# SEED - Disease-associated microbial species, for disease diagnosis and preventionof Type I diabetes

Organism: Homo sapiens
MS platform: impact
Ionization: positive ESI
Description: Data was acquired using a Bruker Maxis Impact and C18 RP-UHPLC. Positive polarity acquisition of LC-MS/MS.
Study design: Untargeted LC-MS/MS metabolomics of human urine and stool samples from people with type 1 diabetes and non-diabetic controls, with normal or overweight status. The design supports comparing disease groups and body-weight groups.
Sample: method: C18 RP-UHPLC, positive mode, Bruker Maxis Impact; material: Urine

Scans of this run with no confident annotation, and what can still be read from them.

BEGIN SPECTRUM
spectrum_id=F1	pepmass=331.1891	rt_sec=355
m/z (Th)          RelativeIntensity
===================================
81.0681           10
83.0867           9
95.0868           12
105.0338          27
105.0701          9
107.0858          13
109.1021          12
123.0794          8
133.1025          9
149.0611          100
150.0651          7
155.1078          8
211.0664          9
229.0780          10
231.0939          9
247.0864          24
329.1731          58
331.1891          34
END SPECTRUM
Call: Tentative composition C20H27O4+. Confidence 0.53.
Peak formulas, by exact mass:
- 331.1891 C20H27O4+ (precursor)
- 155.1078 C9H15O2+
- 149.0611 C9H9O2+
- 133.1025 C10H13+
- 123.0794 C8H11O+
- 109.1021 C8H13+
- 107.0858 C8H11+
- 105.0701 C8H9+
- 105.0338 C7H5O+
- 95.0868 C7H11+
- 83.0867 C6H11+
- 81.0681 C6H9+

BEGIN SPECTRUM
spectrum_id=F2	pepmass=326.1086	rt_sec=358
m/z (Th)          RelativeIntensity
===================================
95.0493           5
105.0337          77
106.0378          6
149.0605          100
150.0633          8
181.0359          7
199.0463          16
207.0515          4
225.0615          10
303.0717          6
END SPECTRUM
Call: No formula scored well. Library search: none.

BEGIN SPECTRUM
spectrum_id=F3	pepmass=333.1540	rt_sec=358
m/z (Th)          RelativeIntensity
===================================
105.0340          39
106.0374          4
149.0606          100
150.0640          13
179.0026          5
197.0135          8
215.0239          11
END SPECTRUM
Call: Tentative composition C18H22NO5+. What was isolated is the M+1 isotope of that ion. Confidence 0.55.

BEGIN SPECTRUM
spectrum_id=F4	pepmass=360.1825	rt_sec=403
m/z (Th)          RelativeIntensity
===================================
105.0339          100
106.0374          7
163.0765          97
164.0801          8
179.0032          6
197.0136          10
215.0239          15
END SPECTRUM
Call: Tentatively Di(propylene glycol) dibenzoate, CC(COCC(C)OC(=O)c1ccccc1)OC(=O)c1ccccc1 (C20H22O5, [M+NH4]+). Likely class: Benzene and substituted derivatives. Confidence 0.62.
Possible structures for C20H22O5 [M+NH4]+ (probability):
- Di(propylene glycol) dibenzoate, CC(COCC(C)OC(=O)c1ccccc1)OC(=O)c1ccccc1 (62%)
- 2-(2-benzoyloxypropoxy)propyl benzoate, CC(COC(=O)c1ccccc1)OCC(C)OC(=O)c1ccccc1 (14%)
- 2-(1-benzoyloxypropan-2-yloxy)propyl benzoate, CC(COC(=O)c1ccccc1)OC(C)COC(=O)c1ccccc1 (6%)
- 3-(3-benzoyloxypropoxy)propyl benzoate, O=C(OCCCOCCCOC(=O)c1ccccc1)c1ccccc1 (4%)
- something else (14%)
Peak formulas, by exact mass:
- 163.0765 C10H11O2+
- 105.0339 C7H5O+

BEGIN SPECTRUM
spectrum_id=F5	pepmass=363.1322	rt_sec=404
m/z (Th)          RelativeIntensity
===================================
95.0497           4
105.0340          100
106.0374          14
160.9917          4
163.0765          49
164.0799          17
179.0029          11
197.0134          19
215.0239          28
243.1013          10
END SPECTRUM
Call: Tentative formulas, best first: C14H24N2O7P+ 0.16. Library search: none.

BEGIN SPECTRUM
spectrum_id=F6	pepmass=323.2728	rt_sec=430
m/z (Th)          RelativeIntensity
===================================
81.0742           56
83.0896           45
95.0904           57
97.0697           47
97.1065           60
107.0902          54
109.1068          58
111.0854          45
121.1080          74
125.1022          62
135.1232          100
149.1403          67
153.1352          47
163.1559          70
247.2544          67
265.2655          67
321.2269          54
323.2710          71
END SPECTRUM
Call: No formula scored well. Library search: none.

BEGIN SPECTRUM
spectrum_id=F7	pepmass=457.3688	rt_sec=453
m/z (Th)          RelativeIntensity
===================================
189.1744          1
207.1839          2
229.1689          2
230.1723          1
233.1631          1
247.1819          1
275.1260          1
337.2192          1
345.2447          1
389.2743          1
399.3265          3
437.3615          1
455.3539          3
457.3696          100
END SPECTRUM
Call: Ion formula C30H49O3+; adduct and structure open.

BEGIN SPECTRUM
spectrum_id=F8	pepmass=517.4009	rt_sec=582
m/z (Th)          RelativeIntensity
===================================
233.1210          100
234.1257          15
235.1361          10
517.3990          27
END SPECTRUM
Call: Tentative formulas, best first: C31H53N2O4+ 0.12. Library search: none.

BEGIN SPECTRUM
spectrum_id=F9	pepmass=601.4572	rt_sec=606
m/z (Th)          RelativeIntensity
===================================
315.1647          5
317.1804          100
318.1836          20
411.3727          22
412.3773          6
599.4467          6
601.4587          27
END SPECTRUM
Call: Tentative formulas, best first: C36H61N2O5+ 0.10. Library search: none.

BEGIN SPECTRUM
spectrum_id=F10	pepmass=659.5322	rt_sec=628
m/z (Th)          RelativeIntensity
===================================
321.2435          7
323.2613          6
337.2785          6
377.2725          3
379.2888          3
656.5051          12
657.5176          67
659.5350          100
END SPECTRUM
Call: Reads as inorganic or metal-containing ion. Confidence 0.80.

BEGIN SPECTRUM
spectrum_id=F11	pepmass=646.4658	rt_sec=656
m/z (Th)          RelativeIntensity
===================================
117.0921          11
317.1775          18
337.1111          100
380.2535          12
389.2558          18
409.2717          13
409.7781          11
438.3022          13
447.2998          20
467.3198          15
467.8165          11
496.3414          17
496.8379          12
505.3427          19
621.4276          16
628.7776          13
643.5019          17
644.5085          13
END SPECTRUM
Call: Tentative formulas, best first: C38H64NO7+ 0.09. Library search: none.

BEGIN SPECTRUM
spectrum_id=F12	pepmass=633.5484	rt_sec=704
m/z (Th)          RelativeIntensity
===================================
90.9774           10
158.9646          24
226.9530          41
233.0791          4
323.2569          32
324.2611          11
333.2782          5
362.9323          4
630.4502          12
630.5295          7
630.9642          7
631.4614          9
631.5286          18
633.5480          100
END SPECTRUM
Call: Reads as inorganic or metal-containing ion. Confidence 0.80.
